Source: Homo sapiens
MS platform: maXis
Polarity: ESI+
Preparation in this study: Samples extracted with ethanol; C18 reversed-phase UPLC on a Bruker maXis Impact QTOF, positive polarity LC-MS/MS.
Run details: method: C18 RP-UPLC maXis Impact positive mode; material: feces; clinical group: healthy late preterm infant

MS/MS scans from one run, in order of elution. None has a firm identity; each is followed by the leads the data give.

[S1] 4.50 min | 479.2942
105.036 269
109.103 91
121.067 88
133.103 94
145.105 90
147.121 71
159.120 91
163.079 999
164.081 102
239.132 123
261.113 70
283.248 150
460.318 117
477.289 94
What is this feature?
Tentative formulas, best first: C26H43N2O4S+, score 0.10. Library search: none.

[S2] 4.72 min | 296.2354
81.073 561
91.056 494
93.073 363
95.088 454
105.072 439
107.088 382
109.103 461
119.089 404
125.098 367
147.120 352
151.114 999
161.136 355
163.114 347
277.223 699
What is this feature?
By mass alone: 109.103 C8H13+. Formula: undetermined. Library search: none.

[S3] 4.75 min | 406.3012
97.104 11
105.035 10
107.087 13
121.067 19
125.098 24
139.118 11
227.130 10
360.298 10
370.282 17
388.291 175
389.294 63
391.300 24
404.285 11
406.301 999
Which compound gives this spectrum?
Neutral losses: H2O to 388.291. By mass alone: 125.098 C8H13O+, 107.087 C8H11+. Tentative formulas, best first: C21H44NO4S+, score 0.26. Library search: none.

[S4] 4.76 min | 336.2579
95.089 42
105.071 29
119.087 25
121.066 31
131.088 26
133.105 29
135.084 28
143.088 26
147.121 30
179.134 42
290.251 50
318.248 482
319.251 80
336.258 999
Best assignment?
Neutral losses: H2O to 318.248, CH2O2 to 290.251. Tentative formulas, best first: C17H38NO3S+, score 0.09. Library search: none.

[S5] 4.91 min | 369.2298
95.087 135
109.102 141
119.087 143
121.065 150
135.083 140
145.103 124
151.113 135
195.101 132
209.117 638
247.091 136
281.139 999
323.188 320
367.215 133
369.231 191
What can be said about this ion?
Ion formula probably C20H33O6+. This ion alone may not settle the call. (p = 0.50).
Annotated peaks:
m/z 95.087 C7H11+
m/z 109.102 C8H13+
m/z 119.087 C9H11+
m/z 121.065 C8H9O+
m/z 145.103 C11H13+
m/z 151.113 C10H15O+
m/z 195.101 C11H15O3+ (loss of C9H18O3)
m/z 209.117 C12H17O3+ (loss of C8H16O3)
m/z 281.139 C15H21O5+ (loss of C5H12O)
m/z 323.188 C18H27O5+ (loss of C2H6O)
m/z 369.231 C20H33O6+ (precursor)

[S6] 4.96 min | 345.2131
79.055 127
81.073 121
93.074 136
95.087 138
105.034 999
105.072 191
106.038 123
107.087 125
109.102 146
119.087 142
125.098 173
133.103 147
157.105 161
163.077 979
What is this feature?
By mass alone: 125.098 C8H13O+, 109.102 C8H13+, 107.087 C8H11+, 95.087 C7H11+, 79.055 C6H7+. Formula: undetermined. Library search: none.

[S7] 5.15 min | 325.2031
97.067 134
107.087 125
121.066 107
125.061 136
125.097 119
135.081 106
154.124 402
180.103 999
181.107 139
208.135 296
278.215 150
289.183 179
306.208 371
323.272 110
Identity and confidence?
Neutral losses: 2 H2O to 289.183. By mass alone: 107.087 C8H11+. Formula: undetermined. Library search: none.

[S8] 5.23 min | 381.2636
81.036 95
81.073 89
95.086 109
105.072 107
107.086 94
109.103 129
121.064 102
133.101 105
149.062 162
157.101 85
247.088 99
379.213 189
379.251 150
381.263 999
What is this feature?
Ion formula probably C22H37O5+. (p = 0.86).
Annotated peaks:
m/z 95.086 C7H11+
m/z 105.072 C8H9+
m/z 107.086 C8H11+
m/z 109.103 C8H13+
m/z 121.064 C8H9O+
m/z 133.101 C10H13+
m/z 149.062 C9H9O2+
m/z 157.101 C12H13+
m/z 381.263 C22H37O5+ (precursor)
Ranked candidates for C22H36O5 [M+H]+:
0.10 Limaprost, CCCCC(C)CC(O)C=CC1C(O)CC(=O)C1CCCCC=CC(=O)O
0.90 something else
